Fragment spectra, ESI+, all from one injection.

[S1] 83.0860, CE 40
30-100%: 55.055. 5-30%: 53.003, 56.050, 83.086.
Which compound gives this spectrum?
Neutral losses: C2H4 to 55.055. Low-mass fragments fit 55.055 C4H7+. The spectrum may be mixed. RT = 6.8 min

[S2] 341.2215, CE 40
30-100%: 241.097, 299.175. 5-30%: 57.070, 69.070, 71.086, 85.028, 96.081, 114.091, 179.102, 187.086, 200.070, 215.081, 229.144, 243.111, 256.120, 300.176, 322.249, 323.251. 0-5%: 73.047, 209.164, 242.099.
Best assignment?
Neutral losses: C3H6 to 299.175. Low-mass fragments fit 114.091 C6H12NO+, 96.081 C6H10N+, 85.028 C4H5O2+, 71.086 C5H11+, 69.070 C5H9+, 57.070 C4H9+. Formula candidates: C21H29N2O2+ (58% of fragment height). RT = 6.8 min

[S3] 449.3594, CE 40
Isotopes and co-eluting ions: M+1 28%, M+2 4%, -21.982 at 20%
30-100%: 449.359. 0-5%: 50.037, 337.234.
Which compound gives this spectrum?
Ion C26H50NaO4+, likely [M+Na]+ of C26H50O4; structure open. RT = 6.8 min.
Structure candidates for C26H50O4 [M+Na]+, most likely first: 0.16 bis (2ethylhexyl) sebacate, CCCCC(CC)COC(=O)CCCCCCCCC(=O)OCC(CC)CCCC; 0.12 Dioctyl sebacate, CCCCCCCCOC(=O)CCCCCCCCC(=O)OCCCCCCCC; 0.07 bis(6-methylheptyl) decanedioate, CC(C)CCCCCOC(=O)CCCCCCCCC(=O)OCCCCCC(C)C; 0.65 not listed
Peak formulas, by exact mass: 337.234 C18H34NaO4+ (C8H16 lost); 449.359 precursor

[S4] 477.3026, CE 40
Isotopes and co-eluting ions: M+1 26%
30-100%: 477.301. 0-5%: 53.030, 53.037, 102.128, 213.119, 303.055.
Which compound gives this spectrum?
The ion is C22H46NaO9+. Another ion of the same compound would help confirm this. RT = 6.8 min

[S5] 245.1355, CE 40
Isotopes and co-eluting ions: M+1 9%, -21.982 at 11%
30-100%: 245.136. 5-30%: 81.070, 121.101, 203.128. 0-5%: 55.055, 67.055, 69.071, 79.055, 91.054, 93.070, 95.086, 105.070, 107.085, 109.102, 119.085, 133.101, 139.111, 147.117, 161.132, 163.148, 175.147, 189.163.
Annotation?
Low-mass fragments fit 147.117 C11H15+, 133.101 C10H13+, 121.101 C9H13+, 119.085 C9H11+, 107.085 C8H11+, 105.070 C8H9+, 95.086 C7H11+, 93.070 C7H9+, 91.054 C7H7+, 81.070 C6H9+, 67.055 C5H7+, 55.055 C4H7+. Formula candidates: C10H22NaO5+ (65% of fragment height). RT = 6.8 min

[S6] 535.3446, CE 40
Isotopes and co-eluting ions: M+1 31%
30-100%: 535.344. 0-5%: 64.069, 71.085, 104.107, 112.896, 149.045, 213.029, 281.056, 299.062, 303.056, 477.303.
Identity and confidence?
Reads as siloxane background ion. This scan alone may not settle the call. RT = 6.8 min

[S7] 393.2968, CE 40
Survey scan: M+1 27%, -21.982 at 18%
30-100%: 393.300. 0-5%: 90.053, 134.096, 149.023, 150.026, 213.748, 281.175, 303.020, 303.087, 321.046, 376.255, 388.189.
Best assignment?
The ion is C22H42NaO4+. This scan alone may not settle the call. RT = 6.8 min

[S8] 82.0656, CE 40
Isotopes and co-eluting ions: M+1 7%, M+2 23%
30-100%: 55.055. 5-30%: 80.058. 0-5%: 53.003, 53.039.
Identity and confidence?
Best ion formula, uncertain: C5H8N+. RT = 6.8 min.
Peak formulas, by exact mass: 53.039 C4H5+ (CH3N lost); 55.055 C4H7+ (HCN lost)

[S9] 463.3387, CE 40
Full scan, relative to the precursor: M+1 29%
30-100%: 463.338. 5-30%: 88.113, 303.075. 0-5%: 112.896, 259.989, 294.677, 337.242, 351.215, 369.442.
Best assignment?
The ion is C26H48NaO5+. Another ion of the same compound would help confirm this. RT = 6.8 min

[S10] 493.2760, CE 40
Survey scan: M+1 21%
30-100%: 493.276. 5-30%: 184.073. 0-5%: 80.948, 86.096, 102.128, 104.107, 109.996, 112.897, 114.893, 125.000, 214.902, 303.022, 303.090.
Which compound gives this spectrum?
Low-mass fragments fit 104.107 C5H14NO+, 102.128 C6H16N+, 86.096 C5H12N+. RT = 6.8 min

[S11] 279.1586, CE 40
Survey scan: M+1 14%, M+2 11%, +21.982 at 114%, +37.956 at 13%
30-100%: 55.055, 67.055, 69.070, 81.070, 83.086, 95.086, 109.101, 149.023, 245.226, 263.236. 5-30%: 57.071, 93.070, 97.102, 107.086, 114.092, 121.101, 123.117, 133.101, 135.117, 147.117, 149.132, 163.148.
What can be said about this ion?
Ion C16H23O4+, likely [M+H]+ of C16H22O4; structure open. RT = 6.8 min.
Structure candidates for C16H22O4 [M+H]+, most likely first: 0.30 Dibutyl phthalate, CCCCOC(=O)c1ccccc1C(=O)OCCCC; 0.11 Diisobutyl phthalate, CC(C)COC(=O)c1ccccc1C(=O)OCC(C)C; 0.59 not listed
Peak formulas, by exact mass: 55.055 C4H7+; 57.071 C4H9+; 67.055 C5H7+; 69.070 C5H9+; 81.070 C6H9+ (C10H14O4 lost); 83.086 C6H11+ (C10H12O4 lost); 93.070 C7H9+ (C9H14O4 lost); 95.086 C7H11+ (C9H12O4 lost); 97.102 C7H13+ (C9H10O4 lost); 107.086 C8H11+ (C8H12O4 lost); 109.101 C8H13+ (C8H10O4 lost); 121.101 C9H13+ (C7H10O4 lost); 123.117 C9H15+ (C7H8O4 lost); 133.101 C10H13+ (C6H10O4 lost); 135.117 C10H15+ (C6H8O4 lost); 147.117 C11H15+ (C5H8O4 lost); 149.023 C8H5O3+ (C8H18O lost); 149.132 C11H17+ (C5H6O4 lost); 163.148 C12H19+ (C4H4O4 lost)

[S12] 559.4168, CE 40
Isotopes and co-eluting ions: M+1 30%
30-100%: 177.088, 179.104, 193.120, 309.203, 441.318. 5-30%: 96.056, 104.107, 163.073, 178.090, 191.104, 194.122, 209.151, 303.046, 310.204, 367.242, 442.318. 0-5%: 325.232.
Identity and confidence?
Low-mass fragments fit 104.107 C5H14NO+, 96.056 C4H6N3+. Formula candidates: C27H55N6O6+ (85% of fragment height). RT = 6.8 min

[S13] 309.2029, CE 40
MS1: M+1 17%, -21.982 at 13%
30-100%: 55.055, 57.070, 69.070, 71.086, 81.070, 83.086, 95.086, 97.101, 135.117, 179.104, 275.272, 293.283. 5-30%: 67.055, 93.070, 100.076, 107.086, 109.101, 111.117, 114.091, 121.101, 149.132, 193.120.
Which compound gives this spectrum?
Low-mass fragments fit 114.091 C6H12NO+, 111.117 C8H15+, 109.101 C8H13+, 107.086 C8H11+, 100.076 C5H10NO+, 97.101 C7H13+, 95.086 C7H11+, 93.070 C7H9+, 83.086 C6H11+, 81.070 C6H9+, 71.086 C5H11+, 69.070 C5H9+, 67.055 C5H7+, 57.070 C4H9+, 55.055 C4H7+. RT = 6.8 min

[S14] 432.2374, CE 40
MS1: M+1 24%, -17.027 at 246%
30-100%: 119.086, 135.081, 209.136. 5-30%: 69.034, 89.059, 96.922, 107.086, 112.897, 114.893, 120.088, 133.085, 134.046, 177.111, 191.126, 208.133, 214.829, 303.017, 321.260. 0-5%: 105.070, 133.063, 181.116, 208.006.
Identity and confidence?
Best ion formula, uncertain: C24H34NO6+. RT = 6.8 min.
Peak formulas, by exact mass: 69.034 C4H5O+; 105.070 C8H9+; 107.086 C8H11+; 119.086 C9H11+; 135.081 C9H11O+; 208.133 C12H18NO2+

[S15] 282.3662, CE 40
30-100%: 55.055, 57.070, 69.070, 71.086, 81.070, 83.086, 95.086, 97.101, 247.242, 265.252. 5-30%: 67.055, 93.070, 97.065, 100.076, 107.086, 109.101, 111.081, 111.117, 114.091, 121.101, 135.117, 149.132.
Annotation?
Low-mass fragments fit 81.070 C6H9+, 71.086 C5H11+, 69.070 C5H9+, 67.055 C5H7+, 57.070 C4H9+, 55.055 C4H7+. The spectrum may be mixed. RT = 6.8 min

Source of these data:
Source: Homo sapiens
Mass spectrometer: Thermo Q Exactive HF-X Orbitrap
Sample metadata: strain: SNU-668 Erastin-resistant; material: gastric cancer cells; method: positive ion mode; genotype: ESRP1 knockdown (shRNA); sample source: siESRP1_6; treatment: Knockout
Dataset: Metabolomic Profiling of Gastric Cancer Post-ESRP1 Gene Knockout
